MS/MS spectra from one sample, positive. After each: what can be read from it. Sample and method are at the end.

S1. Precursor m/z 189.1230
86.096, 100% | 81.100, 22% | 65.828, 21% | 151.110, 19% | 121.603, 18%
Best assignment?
Ion C8H17N2O3+, likely [M+H]+ of C8H16N2O3; structure open. Class: Carboxylic acids and derivatives. Confidence 0.75. Eluted at 7.2 min. CE 50.
Ranked candidates for C8H16N2O3 [M+H]+: CCCNC(C)C(=O)NCC(=O)O (in silico) (7%); Gly-Leu, CC(C)CC(NC(=O)CN)C(=O)O (4%); not listed (89%)

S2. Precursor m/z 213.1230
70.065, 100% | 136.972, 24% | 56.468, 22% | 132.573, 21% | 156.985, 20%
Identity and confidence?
Ion C10H17N2O3+, likely [M+H]+ of C10H16N2O3; structure open. Confidence 0.78. Eluted at 7.1 min. CE 50.

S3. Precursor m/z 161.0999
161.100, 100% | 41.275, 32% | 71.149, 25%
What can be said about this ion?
Composition C7H14NO3+; not identified further. The selected precursor is its M+1 isotope peak. Eluted at 7.1 min. CE 50.

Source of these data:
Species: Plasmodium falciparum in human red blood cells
Instrument: Thermo Orbitrap Exploris 240
Material: red blood cells
Treatment: vehicle (DMSO)
Strain: PfD7-GFP
Health: infected
Time: 8 h
Run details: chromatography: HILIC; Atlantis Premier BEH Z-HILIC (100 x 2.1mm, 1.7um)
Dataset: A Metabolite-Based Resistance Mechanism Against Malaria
